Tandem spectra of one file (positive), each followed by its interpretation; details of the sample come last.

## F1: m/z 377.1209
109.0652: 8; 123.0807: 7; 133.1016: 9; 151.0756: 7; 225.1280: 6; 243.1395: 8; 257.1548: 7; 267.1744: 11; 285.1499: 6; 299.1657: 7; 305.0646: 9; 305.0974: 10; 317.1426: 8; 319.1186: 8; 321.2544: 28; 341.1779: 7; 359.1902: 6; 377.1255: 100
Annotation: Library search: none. No confident formula. Small ions: 151.0756 C9H11O2+, 133.1016 C10H13+, 123.0807 C8H11O+, 109.0652 C7H9O+. RT 11.2 min.

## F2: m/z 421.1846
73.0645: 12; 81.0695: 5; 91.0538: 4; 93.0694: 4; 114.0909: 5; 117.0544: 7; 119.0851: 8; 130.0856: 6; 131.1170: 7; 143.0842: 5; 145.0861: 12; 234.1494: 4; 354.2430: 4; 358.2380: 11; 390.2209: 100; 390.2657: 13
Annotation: Ion formula probably C22H29O8+. This scan alone may not settle the call. Much of the strong signal is not assigned to this ion. RT 11.1 min.

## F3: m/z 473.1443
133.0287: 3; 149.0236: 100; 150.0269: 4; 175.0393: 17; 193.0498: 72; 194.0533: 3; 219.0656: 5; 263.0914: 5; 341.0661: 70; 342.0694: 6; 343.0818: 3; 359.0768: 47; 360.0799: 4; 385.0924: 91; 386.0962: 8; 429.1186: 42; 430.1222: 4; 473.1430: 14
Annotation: [M+H]+ of C24H24O10; a weak lead is O=C1OCCOCCOC(=O)c2cccc(c2)C(=O)OCCOCCOC(=O)c2cccc1c2 or something close to it. Likely class: Carboxylic acids and derivatives. (p = 0.52). RT 11.9 min.
Possible structures for C24H24O10 [M+H]+ (probability): O=C1OCCOCCOC(=O)c2ccc(cc2)C(=O)OCCOCCOC(=O)c2ccc1cc2, p=0.30; O=C1OCCOCCOC(=O)c2cccc(c2)C(=O)OCCOCCOC(=O)c2cccc1c2, p=0.10; O=C1OCCOCCOC(=O)c2ccccc2C(=O)OCCOCCOC(=O)c2ccccc21, p=0.05; none of these, p=0.55
Assigned peaks: m/z 473.1430 precursor; m/z 429.1186 C22H21O9+ loss of C2H4O; m/z 385.0924 C20H17O8+ loss of C4H8O2; m/z 359.0768 C18H15O8+ loss of C6H10O2; m/z 341.0661 C18H13O7+ loss of C6H12O3; m/z 263.0914 C14H15O5+; m/z 219.0656 C12H11O4+; m/z 193.0498 C10H9O4+; m/z 175.0393 C10H7O3+; m/z 149.0236 C8H5O3+

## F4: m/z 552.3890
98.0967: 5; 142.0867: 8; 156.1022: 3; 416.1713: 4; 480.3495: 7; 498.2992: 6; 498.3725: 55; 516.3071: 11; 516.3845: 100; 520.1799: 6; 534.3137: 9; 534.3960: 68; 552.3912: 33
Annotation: Composition C31H54NO7+; not identified further. This scan alone may not settle the call. Much of the strong signal is not assigned to this ion. RT 11.3 min.

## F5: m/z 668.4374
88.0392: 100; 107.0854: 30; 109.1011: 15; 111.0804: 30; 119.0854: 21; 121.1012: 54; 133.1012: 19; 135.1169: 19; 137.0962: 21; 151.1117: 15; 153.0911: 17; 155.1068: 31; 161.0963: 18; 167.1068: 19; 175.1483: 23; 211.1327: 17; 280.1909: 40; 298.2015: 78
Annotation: Ion formula probably C36H62NO10+. (p = 0.85). RT 12.5 min.
Assigned peaks: m/z 298.2015 C16H28NO4+; m/z 280.1909 C16H26NO3+; m/z 211.1327 C12H19O3+; m/z 175.1483 C13H19+; m/z 167.1068 C10H15O2+; m/z 161.0963 C11H13O+; m/z 155.1068 C9H15O2+; m/z 153.0911 C9H13O2+; m/z 151.1117 C10H15O+; m/z 137.0962 C9H13O+; m/z 135.1169 C10H15+; m/z 133.1012 C10H13+; m/z 121.1012 C9H13+; m/z 119.0854 C9H11+; m/z 111.0804 C7H11O+; m/z 109.1011 C8H13+; m/z 107.0854 C8H11+; m/z 88.0392 C3H6NO2+

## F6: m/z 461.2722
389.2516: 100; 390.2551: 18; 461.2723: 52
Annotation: C21H42NaO9+; most likely C21H42O9 as [M+Na]+. No structure assigned. (p = 0.78). RT 11.8 min.
Possible structures for C21H42O9 [M+Na]+ (probability): CC(O)COC(C)COC(C)COC(C)COC(C)COC(C)COCCC(=O)O, p=0.24; CC(O)COC(C)COC(C)COC(C)COC(C)COC(C)COC(C)C(=O)O (in silico), p=0.11; none of these, p=0.65
Assigned peaks: m/z 461.2723 precursor; m/z 389.2516 C18H38NaO7+ loss of C3H4O2

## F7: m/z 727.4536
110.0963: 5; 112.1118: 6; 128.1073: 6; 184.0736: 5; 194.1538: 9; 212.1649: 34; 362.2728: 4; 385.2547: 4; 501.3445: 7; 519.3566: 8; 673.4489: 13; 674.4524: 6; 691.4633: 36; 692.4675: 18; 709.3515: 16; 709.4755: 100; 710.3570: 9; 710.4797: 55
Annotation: Ion formula probably C41H63N2O9+. This scan alone may not settle the call. RT 12.4 min.

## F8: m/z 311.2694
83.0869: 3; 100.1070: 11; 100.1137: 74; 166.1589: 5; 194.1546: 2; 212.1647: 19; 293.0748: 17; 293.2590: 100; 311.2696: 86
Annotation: [M+H]+ of C18H34N2O2; best candidate, uncertain: 1,8-diazacycloicosane-9,20-dione, O=C1CCCCCCCCCCC(=O)NCCCCCCN1. (p = 0.55). RT 11.3 min.
Possible structures for C18H34N2O2 [M+H]+ (probability): 1,8-diazacycloicosane-9,20-dione, O=C1CCCCCCCCCCC(=O)NCCCCCCN1, p=0.55; none of these, p=0.45
Assigned peaks: m/z 311.2696 precursor; m/z 293.2590 C18H33N2O+ loss of H2O; m/z 212.1647 C12H22NO2+ loss of C6H13N; m/z 166.1589 C11H20N+ loss of C7H15NO2

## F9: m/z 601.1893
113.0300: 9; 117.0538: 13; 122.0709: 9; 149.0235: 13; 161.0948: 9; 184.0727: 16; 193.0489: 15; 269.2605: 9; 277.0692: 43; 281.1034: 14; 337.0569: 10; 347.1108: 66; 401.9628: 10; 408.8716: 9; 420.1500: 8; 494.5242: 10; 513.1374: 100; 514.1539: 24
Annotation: C28H34NaO13+; most likely C28H34O13 as [M+Na]+. No structure assigned. (p = 0.88). RT 12.2 min.
Possible structures for C28H34O13 [M+Na]+ (probability): O=C(OCCOCCO)c1ccccc1C(=O)OCCOCCOC(=O)c1ccccc1C(=O)OCCOCCO, p=0.28; O=C(OCCOCCO)c1ccc(C(=O)OCCOCCOC(=O)c2ccc(C(=O)OCCOCCO)cc2)cc1 (in silico), p=0.13; none of these, p=0.59
Assigned peaks: m/z 347.1108 C16H20NaO7+; m/z 277.0692 C12H14NaO6+; m/z 193.0489 C10H9O4+; m/z 184.0727 C9H12O4+•; m/z 149.0235 C8H5O3+; m/z 117.0538 C5H9O3+

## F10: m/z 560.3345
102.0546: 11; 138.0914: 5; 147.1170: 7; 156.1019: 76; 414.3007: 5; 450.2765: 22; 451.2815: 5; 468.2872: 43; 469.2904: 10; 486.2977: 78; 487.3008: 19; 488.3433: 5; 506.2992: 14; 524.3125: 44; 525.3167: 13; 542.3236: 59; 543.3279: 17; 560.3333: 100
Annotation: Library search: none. No confident formula. Mass differences fit H2O to 542.3236, 2 H2O to 524.3125. Small ions: 156.1019 C8H14NO2+, 147.1170 C11H15+, 138.0914 C8H12NO+, 102.0546 C4H8NO2+. RT 11.6 min.

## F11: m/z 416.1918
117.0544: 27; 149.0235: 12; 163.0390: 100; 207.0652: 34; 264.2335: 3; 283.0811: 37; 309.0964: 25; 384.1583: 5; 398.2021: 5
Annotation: C19H30NO9+; most likely C19H26O9 as [M+NH4]+. No structure assigned. (p = 0.86). RT 12.3 min.
Assigned peaks: m/z 283.0811 C13H15O7+ loss of C6H15NO2; m/z 207.0652 C11H11O4+; m/z 163.0390 C9H7O3+; m/z 149.0235 C8H5O3+; m/z 117.0544 C5H9O3+

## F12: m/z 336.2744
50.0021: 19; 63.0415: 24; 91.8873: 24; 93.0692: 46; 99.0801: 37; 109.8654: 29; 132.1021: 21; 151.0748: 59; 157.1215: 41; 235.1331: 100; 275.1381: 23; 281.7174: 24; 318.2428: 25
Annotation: Composition C17H38NO5+; not identified further. This scan alone may not settle the call. RT 11.7 min.

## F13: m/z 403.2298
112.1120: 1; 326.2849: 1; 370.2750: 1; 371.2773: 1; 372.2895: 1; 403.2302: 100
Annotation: Ion formula probably C24H35O3S+. This scan alone may not settle the call. RT 11.2 min.

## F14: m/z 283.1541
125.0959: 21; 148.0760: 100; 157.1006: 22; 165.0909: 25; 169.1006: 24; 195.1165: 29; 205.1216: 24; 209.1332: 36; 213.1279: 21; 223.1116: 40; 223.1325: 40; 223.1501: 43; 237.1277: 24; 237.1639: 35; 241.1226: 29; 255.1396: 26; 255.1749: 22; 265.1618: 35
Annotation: C15H23O5+; most likely C15H22O5 as [M+H]+. No structure assigned. RT 12.3 min.

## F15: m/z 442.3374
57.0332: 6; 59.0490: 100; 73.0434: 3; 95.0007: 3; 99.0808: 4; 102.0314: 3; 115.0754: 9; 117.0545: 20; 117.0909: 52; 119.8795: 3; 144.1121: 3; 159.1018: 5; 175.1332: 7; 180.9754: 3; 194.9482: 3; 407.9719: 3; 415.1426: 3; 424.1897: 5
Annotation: Likely PPG (7), CC(O)COC(C)COC(C)COC(C)COC(C)COC(C)COC(C)CO (C21H44O8, [M+NH4]+). Likely class: Organooxygen compounds. (p = 0.82). RT 11.6 min.
Possible structures for C21H44O8 [M+NH4]+ (probability): PPG (7), CC(O)COC(C)COC(C)COC(C)COC(C)COC(C)COC(C)CO, p=0.82; CC(O)COCC(C)OCC(C)OCC(C)OCC(C)OCC(C)OCC(C)O, p=0.03; none of these, p=0.15
Assigned peaks: m/z 175.1332 C9H19O3+; m/z 159.1018 C8H15O3+; m/z 117.0909 C6H13O2+; m/z 117.0545 C5H9O3+; m/z 115.0754 C6H11O2+; m/z 59.0490 C3H7O+; m/z 57.0332 C3H5O+

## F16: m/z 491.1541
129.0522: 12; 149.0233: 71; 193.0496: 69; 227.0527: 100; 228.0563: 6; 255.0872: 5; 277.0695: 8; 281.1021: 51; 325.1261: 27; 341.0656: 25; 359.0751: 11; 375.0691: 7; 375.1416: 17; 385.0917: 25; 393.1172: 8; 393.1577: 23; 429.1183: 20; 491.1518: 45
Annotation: C22H28NaO11+; most likely C22H28O11 as [M+Na]+. No structure assigned. This scan alone may not settle the call. (p = 0.84). RT 11.7 min.
Assigned peaks: m/z 491.1518 precursor; m/z 393.1172 C19H21O9+ loss of C3H7NaO2; m/z 385.0917 C20H17O8+ loss of C2H11NaO3; m/z 375.1416 C18H24NaO7+ loss of C4H4O4; m/z 375.0691 C16H16NaO9+ loss of C6H12O2; m/z 325.1261 C14H22NaO7+ loss of C8H6O4; m/z 281.1021 C14H17O6+; m/z 227.0527 C8H12NaO6+; m/z 193.0496 C10H9O4+; m/z 149.0233 C8H5O3+; m/z 129.0522 C4H10NaO3+

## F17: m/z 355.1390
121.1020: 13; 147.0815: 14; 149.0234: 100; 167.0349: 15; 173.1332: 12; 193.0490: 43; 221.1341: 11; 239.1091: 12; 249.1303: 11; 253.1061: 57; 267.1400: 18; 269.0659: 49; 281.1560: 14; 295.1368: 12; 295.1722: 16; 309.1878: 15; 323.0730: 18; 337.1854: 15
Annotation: Ion formula probably C17H23O8+. (p = 0.74). RT 11.1 min.
Assigned peaks: m/z 269.0659 C12H13O7+ loss of C5H10O; m/z 253.1061 C13H17O5+ loss of C4H6O3; m/z 193.0490 C10H9O4+ loss of C7H14O4; m/z 173.1332 C13H17+ loss of C4H6O8; m/z 149.0234 C8H5O3+; m/z 121.1020 C9H13+

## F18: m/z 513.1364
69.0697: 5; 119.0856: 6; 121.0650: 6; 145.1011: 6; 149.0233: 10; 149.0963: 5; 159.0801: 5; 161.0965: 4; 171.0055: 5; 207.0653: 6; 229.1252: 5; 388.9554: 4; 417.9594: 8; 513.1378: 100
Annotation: Ion formula probably C24H26NaO11+. This scan alone may not settle the call. (p = 0.79). RT 11.9 min.
Assigned peaks: m/z 513.1378 precursor; m/z 207.0653 C11H11O4+; m/z 161.0965 C11H13O+; m/z 159.0801 C11H11O+; m/z 149.0963 C10H13O+; m/z 149.0233 C8H5O3+; m/z 145.1011 C11H13+; m/z 121.0650 C8H9O+; m/z 119.0856 C9H11+; m/z 69.0697 C5H9+

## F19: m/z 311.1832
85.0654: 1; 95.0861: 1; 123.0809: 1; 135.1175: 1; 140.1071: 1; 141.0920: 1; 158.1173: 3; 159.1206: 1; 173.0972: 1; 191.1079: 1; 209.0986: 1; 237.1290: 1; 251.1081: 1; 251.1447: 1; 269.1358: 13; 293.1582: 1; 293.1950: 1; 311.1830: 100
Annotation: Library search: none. No confident formula. Mass differences fit C3H6 to 269.1358. Small ions: 158.1173 C8H16NO2+, 140.1071 C8H14NO+. RT 12.3 min.

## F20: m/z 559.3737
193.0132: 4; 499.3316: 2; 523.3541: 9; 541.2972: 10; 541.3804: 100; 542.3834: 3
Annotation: Ion formula probably C32H51N2O6+. This scan alone may not settle the call. RT 11.2 min.

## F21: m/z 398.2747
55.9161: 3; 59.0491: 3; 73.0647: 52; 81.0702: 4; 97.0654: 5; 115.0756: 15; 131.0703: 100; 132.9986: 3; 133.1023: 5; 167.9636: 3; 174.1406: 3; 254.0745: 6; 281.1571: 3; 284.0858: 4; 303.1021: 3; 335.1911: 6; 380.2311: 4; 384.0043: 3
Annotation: C18H40NO8+; most likely C18H36O8 as [M+NH4]+. No structure assigned. (p = 0.74). RT 11.3 min.
Assigned peaks: m/z 131.0703 C6H11O3+; m/z 115.0756 C6H11O2+; m/z 97.0654 C6H9O+; m/z 73.0647 C4H9O+

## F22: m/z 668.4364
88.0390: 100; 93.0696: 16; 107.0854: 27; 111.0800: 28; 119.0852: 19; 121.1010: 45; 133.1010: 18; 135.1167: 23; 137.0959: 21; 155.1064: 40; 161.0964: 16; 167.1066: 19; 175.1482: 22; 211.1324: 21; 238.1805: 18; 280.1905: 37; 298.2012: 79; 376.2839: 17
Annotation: Ion formula probably C36H62NO10+. (p = 0.85). RT 11.5 min.
Assigned peaks: m/z 376.2839 C23H38NO3+; m/z 298.2012 C16H28NO4+; m/z 280.1905 C16H26NO3+; m/z 238.1805 C14H24NO2+; m/z 211.1324 C12H19O3+; m/z 175.1482 C13H19+; m/z 167.1066 C10H15O2+; m/z 161.0964 C11H13O+; m/z 155.1064 C9H15O2+; m/z 137.0959 C9H13O+; m/z 135.1167 C10H15+; m/z 133.1010 C10H13+; m/z 121.1010 C9H13+; m/z 119.0852 C9H11+; m/z 111.0800 C7H11O+; m/z 107.0854 C8H11+; m/z 93.0696 C7H9+; m/z 88.0390 C3H6NO2+

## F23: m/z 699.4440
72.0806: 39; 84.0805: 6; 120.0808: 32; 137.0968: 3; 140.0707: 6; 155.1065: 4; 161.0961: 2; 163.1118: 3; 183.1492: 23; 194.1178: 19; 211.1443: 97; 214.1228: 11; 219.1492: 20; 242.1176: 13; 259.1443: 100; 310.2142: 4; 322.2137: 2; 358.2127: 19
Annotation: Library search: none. Formula candidates: C36H63N2O11+ (97% of fragment height). Small ions: 140.0707 C7H10NO2+, 120.0808 C8H10N+, 84.0805 C5H10N+, 72.0806 C4H10N+. RT 11.9 min.

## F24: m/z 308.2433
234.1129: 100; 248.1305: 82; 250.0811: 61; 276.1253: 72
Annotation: Ion formula probably C15H34NO5+. This ion alone may not settle the call. RT 11.7 min.

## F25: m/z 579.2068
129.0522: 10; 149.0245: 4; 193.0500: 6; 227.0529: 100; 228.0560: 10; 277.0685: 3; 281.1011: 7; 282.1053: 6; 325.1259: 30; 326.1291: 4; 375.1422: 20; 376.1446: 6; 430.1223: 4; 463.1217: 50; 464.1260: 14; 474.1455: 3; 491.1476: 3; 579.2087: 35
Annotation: C26H36NaO13+; most likely C26H36O13 as [M+Na]+. No structure assigned. This scan alone may not settle the call. (p = 0.81). RT 12.2 min.
Assigned peaks: m/z 579.2087 precursor; m/z 463.1217 C20H24NaO11+ loss of C6H12O2; m/z 375.1422 C18H24NaO7+; m/z 325.1259 C14H22NaO7+; m/z 281.1011 C14H17O6+; m/z 227.0529 C8H12NaO6+; m/z 193.0500 C10H9O4+; m/z 129.0522 C4H10NaO3+

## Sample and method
Source given for the study: environmental samples
Mass spectrometer: Q Exactive
Preparation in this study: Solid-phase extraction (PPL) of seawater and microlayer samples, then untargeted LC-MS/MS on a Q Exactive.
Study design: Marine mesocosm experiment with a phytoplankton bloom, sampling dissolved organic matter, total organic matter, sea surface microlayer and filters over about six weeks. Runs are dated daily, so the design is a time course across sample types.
Extract: solid-phase extraction (PPL)
Material: total organic matter
Setting: seaspray mesocosm
Title: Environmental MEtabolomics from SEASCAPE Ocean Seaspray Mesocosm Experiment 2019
